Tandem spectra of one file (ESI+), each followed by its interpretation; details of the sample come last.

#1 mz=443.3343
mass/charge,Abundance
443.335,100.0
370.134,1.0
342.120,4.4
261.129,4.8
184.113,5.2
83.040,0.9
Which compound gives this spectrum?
Ion formula probably C23H48NaO6+. This scan alone may not settle the call. Observed at 7.8 min.

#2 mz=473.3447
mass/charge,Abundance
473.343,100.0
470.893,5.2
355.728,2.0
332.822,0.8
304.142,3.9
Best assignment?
Ion formula probably C24H50NaO7+. This scan alone may not settle the call. Observed at 7.8 min.

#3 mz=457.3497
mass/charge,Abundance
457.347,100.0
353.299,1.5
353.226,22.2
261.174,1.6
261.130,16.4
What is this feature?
Ion formula probably C24H50NaO6+. This scan alone may not settle the call. Observed at 7.8 min.

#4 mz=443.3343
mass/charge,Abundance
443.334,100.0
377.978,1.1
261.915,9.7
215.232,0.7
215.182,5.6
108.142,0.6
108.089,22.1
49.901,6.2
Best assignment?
Ion formula probably C23H48NaO6+. This scan alone may not settle the call. Observed at 7.8 min.

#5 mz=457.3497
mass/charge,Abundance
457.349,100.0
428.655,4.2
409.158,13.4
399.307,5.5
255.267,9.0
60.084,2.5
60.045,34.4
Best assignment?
Ion formula probably C24H50NaO6+. This scan alone may not settle the call. Observed at 7.9 min.

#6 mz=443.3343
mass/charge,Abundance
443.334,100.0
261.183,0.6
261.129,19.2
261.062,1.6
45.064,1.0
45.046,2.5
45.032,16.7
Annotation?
Ion formula probably C23H48NaO6+. This scan alone may not settle the call. Confidence 0.87. Observed at 7.9 min.
Annotated peaks: 443.334 = C23H48NaO6+ precursor | 261.129 = C10H22NaO6+ (C13H26 lost) | 45.032 = C2H5O+
Structure candidates for C23H48O6 [M+Na]+, most likely first: 2-[2-[2-[2-(2-tridecoxyethoxy)ethoxy]ethoxy]ethoxy]ethanol, CCCCCCCCCCCCCOCCOCCOCCOCCOCCO: 0.23 | CC(C)CCCCCCCCCCOCCOCCOCCOCCOCCO: 0.05 | CC(C)CC(C)CCCC(C)CCOCCOCCOCCOCCOCCO: 0.03 | none of these: 0.69

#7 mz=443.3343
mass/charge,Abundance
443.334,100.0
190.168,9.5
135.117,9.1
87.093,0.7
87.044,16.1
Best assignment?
Ion formula probably C23H48NaO6+. This scan alone may not settle the call. Confidence 0.76. Observed at 7.9 min.
Annotated peaks: 443.334 = C23H48NaO6+ precursor | 135.117 = C10H15+ | 87.044 = C4H7O2+
Structure candidates for C23H48O6 [M+Na]+, most likely first: 2-[2-[2-[2-(2-tridecoxyethoxy)ethoxy]ethoxy]ethoxy]ethanol, CCCCCCCCCCCCCOCCOCCOCCOCCOCCO: 0.19 | CC(C)CCCCCCCCCCOCCOCCOCCOCCOCCO: 0.03 | none of these: 0.78

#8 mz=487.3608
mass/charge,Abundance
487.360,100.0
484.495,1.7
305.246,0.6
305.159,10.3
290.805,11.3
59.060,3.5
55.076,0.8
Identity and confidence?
Ion formula probably C25H52NaO7+. This scan alone may not settle the call. Observed at 7.9 min.

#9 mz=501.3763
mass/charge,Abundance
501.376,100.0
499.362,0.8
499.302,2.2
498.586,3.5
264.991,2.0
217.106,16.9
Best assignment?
[M+Na]+ of C26H54O7; a weak lead is 3,6,9,12,15,18-Hexaoxadotriacontan-1-ol, CCCCCCCCCCCCCCOCCOCCOCCOCCOCCOCCO or something close to it. This scan alone may not settle the call. Confidence 0.50. Observed at 8.0 min.
Annotated peaks: 501.376 = C26H54NaO7+ precursor | 217.106 = C10H17O5+
Structure candidates for C26H54O7 [M+Na]+, most likely first: 3,6,9,12,15,18-Hexaoxadotriacontan-1-ol, CCCCCCCCCCCCCCOCCOCCOCCOCCOCCOCCO: 0.50 | none of these: 0.50

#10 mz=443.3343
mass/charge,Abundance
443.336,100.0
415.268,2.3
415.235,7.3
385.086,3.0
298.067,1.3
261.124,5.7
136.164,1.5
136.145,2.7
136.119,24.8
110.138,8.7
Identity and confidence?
Ion formula probably C23H48NaO6+. This scan alone may not settle the call. Observed at 8.0 min.

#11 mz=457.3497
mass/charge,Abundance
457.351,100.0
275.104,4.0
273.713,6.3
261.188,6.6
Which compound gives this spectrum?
Ion formula probably C24H50NaO6+. This scan alone may not settle the call. Observed at 8.1 min.

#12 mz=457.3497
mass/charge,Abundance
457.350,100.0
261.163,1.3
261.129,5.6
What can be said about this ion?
Ion formula probably C24H50NaO6+. This scan alone may not settle the call. Confidence 0.70. Observed at 8.1 min.
Annotated peaks: 457.350 = C24H50NaO6+ precursor | 261.129 = C10H22NaO6+ (C14H28 lost)
Structure candidates for C24H50O6 [M+Na]+, most likely first: CCCCCCCCCCCCCCOCCOCCOCCOCCOCCO: 0.25 | none of these: 0.75

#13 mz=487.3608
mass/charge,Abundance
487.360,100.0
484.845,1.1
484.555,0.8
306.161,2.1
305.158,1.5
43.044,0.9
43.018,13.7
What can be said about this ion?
[M+Na]+ of C25H52O7; a weak lead is CCCCCCCCCCCCCOCCOCCOCCOCCOCCOCCO or something close to it. This scan alone may not settle the call. Confidence 0.50. Observed at 8.2 min.
Annotated peaks: 487.360 = C25H52NaO7+ precursor | 305.158 = C12H26NaO7+ (C13H26 lost) | 43.018 = C2H3O+
Structure candidates for C25H52O7 [M+Na]+, most likely first: CCCCCCCCCCCCCOCCOCCOCCOCCOCCOCCO: 0.50 | CC(C)CCCCCCCCCCOCCOCCOCCOCCOCCOCCO: 0.04 | none of these: 0.46

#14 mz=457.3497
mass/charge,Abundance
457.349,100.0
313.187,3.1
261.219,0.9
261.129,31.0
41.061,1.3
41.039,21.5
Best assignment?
Ion formula probably C24H50NaO6+. Confidence 0.62. Observed at 8.2 min.
Annotated peaks: 457.349 = C24H50NaO6+ precursor | 261.129 = C10H22NaO6+ (C14H28 lost) | 41.039 = C3H5+
Structure candidates for C24H50O6 [M+Na]+, most likely first: CCCCCCCCCCCCCCOCCOCCOCCOCCOCCO: 0.37 | none of these: 0.63

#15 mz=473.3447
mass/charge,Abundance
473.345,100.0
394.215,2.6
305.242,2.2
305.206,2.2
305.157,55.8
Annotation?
Likely formula C24H50O7 ([M+Na]+, ion C24H50NaO7+). Likely class: Organooxygen compounds. Confidence 0.72. Observed at 8.3 min.
Annotated peaks: 473.345 = C24H50NaO7+ precursor | 305.157 = C12H26NaO7+ (C12H24 lost)
Structure candidates for C24H50O7 [M+Na]+, most likely first: Hexaethylene glycol monododecyl ether, CCCCCCCCCCCCOCCOCCOCCOCCOCCOCCO: 0.24 | CC(C)CC(C)CC(CC(C)C)OCCOCCOCCOCCOCCOCCO: 0.07 | none of these: 0.69

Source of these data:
Sample origin: Thapsia garganica
Preparation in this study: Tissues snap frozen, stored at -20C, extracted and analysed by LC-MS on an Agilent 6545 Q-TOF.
Data set: Thapsia Chemical Defense
